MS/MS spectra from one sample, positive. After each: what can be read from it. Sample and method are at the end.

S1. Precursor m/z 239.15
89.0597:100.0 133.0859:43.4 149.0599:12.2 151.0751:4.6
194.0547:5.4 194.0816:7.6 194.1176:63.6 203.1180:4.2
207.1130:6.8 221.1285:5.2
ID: Low-mass fragments fit 133.0859 C6H13O3+, 89.0597 C4H9O2+. Commonly read as 133.0859 (polyethylene glycol unit), 89.0597 (polyethylene glycol unit), though other structures fit. RT 2.4 min.

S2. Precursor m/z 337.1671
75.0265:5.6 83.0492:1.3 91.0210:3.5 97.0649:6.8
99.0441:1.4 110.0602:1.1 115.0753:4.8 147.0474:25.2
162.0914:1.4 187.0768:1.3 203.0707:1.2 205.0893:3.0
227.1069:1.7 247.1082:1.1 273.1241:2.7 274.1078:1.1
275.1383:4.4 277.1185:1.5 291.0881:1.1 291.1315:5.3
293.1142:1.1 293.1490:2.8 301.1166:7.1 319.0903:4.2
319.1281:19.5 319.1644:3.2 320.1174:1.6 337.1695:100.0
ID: Low-mass fragments fit 115.0753 C6H11O2+, 99.0441 C5H7O2+, 97.0649 C6H9O+, 83.0492 C5H7O+. RT 2.5 min.

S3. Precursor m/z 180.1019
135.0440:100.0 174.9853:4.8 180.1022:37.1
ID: No confident match or formula. RT 1.0 min.

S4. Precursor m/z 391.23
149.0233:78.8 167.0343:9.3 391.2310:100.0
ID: No confident match or formula. RT 1.5 min.

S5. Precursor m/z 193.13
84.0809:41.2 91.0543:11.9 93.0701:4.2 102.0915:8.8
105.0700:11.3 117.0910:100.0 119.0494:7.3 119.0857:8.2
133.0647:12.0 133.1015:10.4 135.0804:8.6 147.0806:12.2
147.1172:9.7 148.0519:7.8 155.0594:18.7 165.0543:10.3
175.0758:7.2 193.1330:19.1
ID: Low-mass fragments fit 117.0910 C6H13O2+, 102.0915 C5H12NO+, 84.0809 C5H10N+. Commonly read as 84.0809 (lysine or pipecolate immonium), though other structures fit. RT 4.1 min.

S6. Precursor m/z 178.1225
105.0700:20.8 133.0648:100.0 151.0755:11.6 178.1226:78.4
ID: Low-mass fragments fit 105.0700 C8H9+. RT 3.8 min.

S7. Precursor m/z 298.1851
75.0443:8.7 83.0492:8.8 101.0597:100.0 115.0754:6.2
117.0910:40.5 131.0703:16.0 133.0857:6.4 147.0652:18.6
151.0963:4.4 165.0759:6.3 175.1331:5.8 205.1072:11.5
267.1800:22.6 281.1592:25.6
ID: Low-mass fragments fit 165.0759 C6H13O5+, 133.0857 C6H13O3+, 117.0910 C6H13O2+, 115.0754 C6H11O2+, 101.0597 C5H9O2+, 83.0492 C5H7O+, 75.0443 C3H7O2+. RT 3.7 min.

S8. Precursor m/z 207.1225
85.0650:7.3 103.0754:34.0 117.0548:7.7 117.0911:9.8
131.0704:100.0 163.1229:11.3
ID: Low-mass fragments fit 163.1229 C10H15N2+, 131.0704 C6H11O3+, 117.0911 C6H13O2+, 117.0548 C5H9O3+, 103.0754 C5H11O2+, 85.0650 C5H9O+. RT 3.5 min.

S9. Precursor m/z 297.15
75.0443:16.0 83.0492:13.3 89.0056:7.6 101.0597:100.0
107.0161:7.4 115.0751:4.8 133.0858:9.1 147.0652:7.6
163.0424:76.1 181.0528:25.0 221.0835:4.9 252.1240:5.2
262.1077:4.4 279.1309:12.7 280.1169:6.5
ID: Low-mass fragments fit 133.0858 C6H13O3+, 101.0597 C5H9O2+, 83.0492 C5H7O+, 75.0443 C3H7O2+. RT 2.9 min.

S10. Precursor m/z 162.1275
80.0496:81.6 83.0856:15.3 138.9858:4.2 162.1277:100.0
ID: Low-mass fragments fit 83.0856 C6H11+, 80.0496 C5H6N+. RT 2.3 min.

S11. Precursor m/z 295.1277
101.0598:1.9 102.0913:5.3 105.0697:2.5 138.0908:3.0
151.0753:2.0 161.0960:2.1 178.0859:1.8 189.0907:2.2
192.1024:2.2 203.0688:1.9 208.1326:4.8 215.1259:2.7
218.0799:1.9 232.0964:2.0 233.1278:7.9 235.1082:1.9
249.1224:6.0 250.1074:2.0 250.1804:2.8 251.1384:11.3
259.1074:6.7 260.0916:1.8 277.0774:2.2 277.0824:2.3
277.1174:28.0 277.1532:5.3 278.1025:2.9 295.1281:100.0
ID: Low-mass fragments fit 105.0697 C8H9+, 102.0913 C5H12NO+, 101.0598 C5H9O2+. RT 2.3 min.

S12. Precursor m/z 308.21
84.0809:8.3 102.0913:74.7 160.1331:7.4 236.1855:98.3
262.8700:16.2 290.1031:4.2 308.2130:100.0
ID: Low-mass fragments fit 160.1331 C8H18NO2+, 102.0913 C5H12NO+, 84.0809 C5H10N+. RT 2.9 min.

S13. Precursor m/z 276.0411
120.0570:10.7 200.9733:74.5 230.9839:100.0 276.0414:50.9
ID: Reads as inorganic or metal-containing ion. RT 3.6 min.

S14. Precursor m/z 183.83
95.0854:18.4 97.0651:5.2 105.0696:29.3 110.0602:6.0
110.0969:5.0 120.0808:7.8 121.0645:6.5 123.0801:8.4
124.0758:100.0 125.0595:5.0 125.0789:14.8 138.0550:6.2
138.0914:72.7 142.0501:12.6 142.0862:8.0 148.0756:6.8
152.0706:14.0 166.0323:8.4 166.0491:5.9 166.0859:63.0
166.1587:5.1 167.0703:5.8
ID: Unknown. RT 3.1 min.

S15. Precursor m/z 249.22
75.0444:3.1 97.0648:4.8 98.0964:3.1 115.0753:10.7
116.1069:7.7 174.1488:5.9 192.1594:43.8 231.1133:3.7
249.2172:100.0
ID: Low-mass fragments fit 97.0648 C6H9O+. RT 1.1 min.

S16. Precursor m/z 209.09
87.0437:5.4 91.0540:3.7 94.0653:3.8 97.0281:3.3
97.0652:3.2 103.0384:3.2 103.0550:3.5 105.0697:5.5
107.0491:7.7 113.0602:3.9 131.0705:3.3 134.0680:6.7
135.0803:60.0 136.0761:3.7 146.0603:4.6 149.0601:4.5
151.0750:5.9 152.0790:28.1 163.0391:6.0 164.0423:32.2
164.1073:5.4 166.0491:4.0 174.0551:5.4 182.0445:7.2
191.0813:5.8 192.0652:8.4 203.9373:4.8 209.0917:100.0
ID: Low-mass fragments fit 135.0803 C9H11O+, 131.0705 C6H11O3+, 113.0602 C6H9O2+, 105.0697 C8H9+, 103.0384 C4H7O3+, 97.0652 C6H9O+, 94.0653 C6H8N+, 91.0540 C7H7+, 87.0437 C4H7O2+. RT 1.4 min.

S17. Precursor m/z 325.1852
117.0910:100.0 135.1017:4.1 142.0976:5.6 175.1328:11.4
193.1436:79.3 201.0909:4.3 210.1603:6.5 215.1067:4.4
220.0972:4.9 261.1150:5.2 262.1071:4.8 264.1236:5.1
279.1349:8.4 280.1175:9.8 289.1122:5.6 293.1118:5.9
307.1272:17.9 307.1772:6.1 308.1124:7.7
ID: Low-mass fragments fit 142.0976 C6H12N3O+, 117.0910 C6H13O2+. RT 3.5 min.

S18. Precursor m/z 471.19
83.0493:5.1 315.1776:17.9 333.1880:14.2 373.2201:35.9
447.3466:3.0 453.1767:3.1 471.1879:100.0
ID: Low-mass fragments fit 83.0493 C5H7O+. RT 3.6 min.

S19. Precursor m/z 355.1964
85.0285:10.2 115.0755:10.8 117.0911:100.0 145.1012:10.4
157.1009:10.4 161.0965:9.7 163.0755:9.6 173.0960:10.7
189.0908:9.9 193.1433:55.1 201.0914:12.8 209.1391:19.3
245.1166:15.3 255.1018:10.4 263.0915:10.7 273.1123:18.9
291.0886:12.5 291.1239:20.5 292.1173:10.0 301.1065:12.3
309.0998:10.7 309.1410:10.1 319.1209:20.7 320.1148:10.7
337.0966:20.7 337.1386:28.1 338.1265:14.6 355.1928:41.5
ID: Low-mass fragments fit 145.1012 C11H13+, 117.0911 C6H13O2+, 115.0755 C6H11O2+, 85.0285 C4H5O2+. RT 3.2 min.

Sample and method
Source given for the study: environmental samples
Acquired on: Q Exactive
Preparation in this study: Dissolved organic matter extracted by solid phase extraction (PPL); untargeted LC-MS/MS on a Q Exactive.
Setting: coral reef incubation experiment
Extract: solid phase extraction PPL
Material: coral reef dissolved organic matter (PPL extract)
Project: Coral reef DOM - REACTOME Hawaii 2017
